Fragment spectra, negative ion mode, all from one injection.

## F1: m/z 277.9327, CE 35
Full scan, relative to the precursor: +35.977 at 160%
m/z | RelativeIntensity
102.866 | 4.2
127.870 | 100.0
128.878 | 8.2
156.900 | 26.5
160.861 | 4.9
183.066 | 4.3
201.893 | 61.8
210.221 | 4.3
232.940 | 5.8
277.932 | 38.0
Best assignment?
Reads as inorganic or metal-containing ion. Estimated probability 0.80. RT = 273 s

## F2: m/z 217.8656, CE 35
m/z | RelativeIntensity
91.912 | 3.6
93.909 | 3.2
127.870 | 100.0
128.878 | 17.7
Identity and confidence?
Reads as inorganic or metal-containing ion. Estimated probability 0.80. RT = 244 s

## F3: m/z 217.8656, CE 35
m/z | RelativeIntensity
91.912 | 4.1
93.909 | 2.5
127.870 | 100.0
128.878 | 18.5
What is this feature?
Reads as inorganic or metal-containing ion. Estimated probability 0.80. RT = 285 s

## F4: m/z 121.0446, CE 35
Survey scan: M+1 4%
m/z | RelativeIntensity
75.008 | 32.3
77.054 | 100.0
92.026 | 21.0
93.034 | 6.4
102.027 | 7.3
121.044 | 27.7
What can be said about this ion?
Neutral losses: CO2 to 77.054. RT = 292 s

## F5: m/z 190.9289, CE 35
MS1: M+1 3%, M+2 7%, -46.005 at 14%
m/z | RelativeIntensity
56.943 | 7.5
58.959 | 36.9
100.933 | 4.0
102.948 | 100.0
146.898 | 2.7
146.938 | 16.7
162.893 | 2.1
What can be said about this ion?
Reads as inorganic or metal-containing ion. Estimated probability 0.80. RT = 287 s

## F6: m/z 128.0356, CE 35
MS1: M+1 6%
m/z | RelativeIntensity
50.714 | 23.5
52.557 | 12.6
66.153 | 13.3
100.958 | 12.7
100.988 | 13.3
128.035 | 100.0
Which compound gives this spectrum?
Ion formula C5H6NO3-; adduct and structure open. A better scan would help confirm this. RT = 256 s

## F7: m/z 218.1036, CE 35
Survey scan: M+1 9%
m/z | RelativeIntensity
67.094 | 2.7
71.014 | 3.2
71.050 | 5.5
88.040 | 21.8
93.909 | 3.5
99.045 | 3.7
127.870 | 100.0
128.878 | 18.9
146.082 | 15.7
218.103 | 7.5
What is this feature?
Ion formula C9H16NO5-; adduct and structure open. Some main peaks are unassigned, so the spectrum may be mixed. RT = 258 s

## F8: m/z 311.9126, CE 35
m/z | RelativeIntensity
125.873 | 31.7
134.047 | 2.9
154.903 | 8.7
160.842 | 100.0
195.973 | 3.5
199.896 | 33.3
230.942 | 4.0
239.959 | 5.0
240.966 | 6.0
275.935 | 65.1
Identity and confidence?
Reads as inorganic or metal-containing ion. Estimated probability 0.80. RT = 272 s

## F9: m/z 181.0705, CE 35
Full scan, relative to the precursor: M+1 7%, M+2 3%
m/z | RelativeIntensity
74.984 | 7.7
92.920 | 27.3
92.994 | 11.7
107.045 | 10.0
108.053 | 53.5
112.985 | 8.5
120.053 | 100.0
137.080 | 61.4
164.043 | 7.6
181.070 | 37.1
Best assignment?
Neutral losses: CO2 to 137.080. RT = 254 s

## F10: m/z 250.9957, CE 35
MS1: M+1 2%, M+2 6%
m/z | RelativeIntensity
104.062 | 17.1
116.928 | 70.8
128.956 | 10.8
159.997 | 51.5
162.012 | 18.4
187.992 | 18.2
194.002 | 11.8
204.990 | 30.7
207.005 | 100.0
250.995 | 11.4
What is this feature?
Neutral losses: CO2 to 207.005, CH2O2 to 204.990. RT = 270 s

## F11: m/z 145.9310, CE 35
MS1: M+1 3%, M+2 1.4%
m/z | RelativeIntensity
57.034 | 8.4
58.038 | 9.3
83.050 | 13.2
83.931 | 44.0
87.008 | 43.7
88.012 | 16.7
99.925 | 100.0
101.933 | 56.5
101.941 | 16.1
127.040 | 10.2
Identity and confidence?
Reads as inorganic or metal-containing ion. Estimated probability 0.80. RT = 250 s

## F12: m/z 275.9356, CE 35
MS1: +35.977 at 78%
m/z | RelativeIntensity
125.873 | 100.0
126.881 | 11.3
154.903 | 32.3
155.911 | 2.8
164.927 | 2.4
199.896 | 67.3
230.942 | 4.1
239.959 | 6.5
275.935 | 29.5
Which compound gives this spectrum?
Reads as inorganic or metal-containing ion. Estimated probability 0.80. RT = 271 s

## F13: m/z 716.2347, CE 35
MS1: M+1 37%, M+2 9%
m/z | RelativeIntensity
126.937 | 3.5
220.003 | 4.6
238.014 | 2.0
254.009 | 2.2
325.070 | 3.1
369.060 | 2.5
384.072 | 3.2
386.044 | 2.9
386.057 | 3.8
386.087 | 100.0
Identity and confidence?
Candidate ion formulas, none certain: C38H38NO13- (score 0.51, explains 82%). Top candidate: [M-H]- of C38H39NO13. RT = 252 s

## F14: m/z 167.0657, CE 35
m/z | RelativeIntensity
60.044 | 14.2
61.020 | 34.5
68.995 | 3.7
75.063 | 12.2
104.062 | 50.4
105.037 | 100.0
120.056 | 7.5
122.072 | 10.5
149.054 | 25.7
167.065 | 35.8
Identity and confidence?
Neutral losses: H2O to 149.054. RT = 270 s

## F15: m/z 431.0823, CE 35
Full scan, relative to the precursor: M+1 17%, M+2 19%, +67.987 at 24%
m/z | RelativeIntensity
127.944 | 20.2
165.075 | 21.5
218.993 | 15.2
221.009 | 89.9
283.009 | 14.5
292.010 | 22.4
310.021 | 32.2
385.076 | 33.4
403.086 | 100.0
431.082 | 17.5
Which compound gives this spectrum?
Neutral losses: CO to 403.086, CH2O2 to 385.076. RT = 254 s

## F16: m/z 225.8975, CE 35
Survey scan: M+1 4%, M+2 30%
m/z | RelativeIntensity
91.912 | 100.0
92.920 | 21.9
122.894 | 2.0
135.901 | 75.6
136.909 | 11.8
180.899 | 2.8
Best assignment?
Reads as inorganic or metal-containing ion. Estimated probability 0.80. RT = 237 s

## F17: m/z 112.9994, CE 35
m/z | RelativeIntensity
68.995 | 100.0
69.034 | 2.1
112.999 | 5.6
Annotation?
Ion formula C3HN2O3-; adduct and structure open. Some main peaks are unassigned, so the spectrum may be mixed. The spectrum may be mixed. RT = 237 s

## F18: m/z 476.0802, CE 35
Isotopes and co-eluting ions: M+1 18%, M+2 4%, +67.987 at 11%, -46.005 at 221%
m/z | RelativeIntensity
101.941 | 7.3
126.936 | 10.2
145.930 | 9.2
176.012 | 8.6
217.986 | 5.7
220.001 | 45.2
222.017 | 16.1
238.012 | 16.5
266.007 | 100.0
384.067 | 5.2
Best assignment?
Reads as iron adduct ion (FeC16H26N3O8S-). Estimated probability 0.52. RT = 253 s

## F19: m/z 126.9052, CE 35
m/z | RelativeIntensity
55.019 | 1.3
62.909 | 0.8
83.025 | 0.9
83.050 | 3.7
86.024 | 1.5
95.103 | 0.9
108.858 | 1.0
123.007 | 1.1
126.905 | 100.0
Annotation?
Unknown. RT = 285 s

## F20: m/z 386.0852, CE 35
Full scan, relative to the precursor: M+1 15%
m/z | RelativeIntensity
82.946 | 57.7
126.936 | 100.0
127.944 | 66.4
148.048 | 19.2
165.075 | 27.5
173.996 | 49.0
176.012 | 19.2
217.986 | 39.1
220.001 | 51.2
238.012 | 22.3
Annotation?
Reads as iron adduct ion (FeC8H25N3O9Na-). Estimated probability 0.65. RT = 252 s

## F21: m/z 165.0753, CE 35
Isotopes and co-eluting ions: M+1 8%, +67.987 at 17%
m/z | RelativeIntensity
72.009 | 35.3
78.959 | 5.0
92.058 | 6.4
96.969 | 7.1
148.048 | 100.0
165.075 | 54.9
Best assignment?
Neutral losses: NH3 to 148.048. RT = 251 s

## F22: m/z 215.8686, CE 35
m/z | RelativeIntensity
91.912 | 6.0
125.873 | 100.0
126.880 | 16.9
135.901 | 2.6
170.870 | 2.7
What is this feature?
Reads as inorganic or metal-containing ion. Estimated probability 0.80. RT = 289 s

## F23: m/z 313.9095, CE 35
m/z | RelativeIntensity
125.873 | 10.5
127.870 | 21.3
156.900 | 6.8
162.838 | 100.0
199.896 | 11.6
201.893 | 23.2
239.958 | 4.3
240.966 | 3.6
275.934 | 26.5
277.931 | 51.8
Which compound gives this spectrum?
Reads as inorganic or metal-containing ion. Estimated probability 0.80. RT = 272 s

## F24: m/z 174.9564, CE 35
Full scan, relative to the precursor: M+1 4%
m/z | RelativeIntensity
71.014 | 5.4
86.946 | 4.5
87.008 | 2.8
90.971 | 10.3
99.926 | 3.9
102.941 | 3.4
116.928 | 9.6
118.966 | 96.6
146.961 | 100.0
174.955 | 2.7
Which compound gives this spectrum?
Reads as calcium adduct ion (CaC3H3O6-). Estimated probability 0.89. RT = 245 s

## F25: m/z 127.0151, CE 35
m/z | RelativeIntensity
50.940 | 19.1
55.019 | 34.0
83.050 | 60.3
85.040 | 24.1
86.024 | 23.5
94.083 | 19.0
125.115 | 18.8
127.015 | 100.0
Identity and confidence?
Best ion formula, uncertain: C4H3N2O3-. The spectrum may be mixed. RT = 279 s

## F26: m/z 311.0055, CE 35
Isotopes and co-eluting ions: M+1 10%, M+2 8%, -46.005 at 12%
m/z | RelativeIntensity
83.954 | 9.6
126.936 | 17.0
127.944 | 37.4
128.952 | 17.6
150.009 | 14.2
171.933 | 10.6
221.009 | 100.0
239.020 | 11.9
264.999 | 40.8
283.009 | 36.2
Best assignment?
Neutral losses: CO to 283.009, CH2O2 to 264.999. RT = 251 s

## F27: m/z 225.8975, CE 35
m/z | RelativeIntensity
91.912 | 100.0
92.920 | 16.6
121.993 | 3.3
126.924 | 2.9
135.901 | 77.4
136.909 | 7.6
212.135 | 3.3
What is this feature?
Reads as inorganic or metal-containing ion. Estimated probability 0.80. RT = 288 s

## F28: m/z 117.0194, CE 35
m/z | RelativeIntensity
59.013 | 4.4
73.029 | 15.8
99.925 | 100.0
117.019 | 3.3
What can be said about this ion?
C4H5O4-; most likely C4H6O4 as [M-H]-. No structure assigned. The spectrum may be mixed. RT = 268 s

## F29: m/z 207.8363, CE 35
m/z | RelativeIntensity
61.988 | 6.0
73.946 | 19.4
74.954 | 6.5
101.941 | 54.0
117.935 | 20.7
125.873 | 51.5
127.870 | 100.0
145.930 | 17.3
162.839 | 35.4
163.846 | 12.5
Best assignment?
Reads as inorganic or metal-containing ion. Estimated probability 0.80. The spectrum may be mixed. RT = 288 s

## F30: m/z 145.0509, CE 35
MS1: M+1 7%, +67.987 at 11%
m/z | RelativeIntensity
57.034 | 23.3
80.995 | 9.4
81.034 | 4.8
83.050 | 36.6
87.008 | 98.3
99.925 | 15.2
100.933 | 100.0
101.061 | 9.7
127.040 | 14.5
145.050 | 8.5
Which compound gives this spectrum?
Ion formula C6H9O4-; adduct and structure open. Estimated probability 1.00. RT = 250 s.
Peak formulas, by exact mass: 145.050 C6H9O4- precursor; 127.040 C6H7O3- (H2O lost); 101.061 C5H9O2- (CO2 lost); 87.008 C3H3O3- (C3H6O lost); 83.050 C5H7O- (CH2O3 lost); 81.034 C5H5O- (CH2O2 + H2O lost); 57.034 C3H5O- (C3H4O3 lost)

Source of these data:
Organism or sample type: Homo sapiens
Mass spectrometer: Thermo Orbitrap Fusion Lumos Tribrid
Clinical group: leukemia
Material: pre-infusion CD19 CAR-T cells
Method: reversed-phase negative mode
Sample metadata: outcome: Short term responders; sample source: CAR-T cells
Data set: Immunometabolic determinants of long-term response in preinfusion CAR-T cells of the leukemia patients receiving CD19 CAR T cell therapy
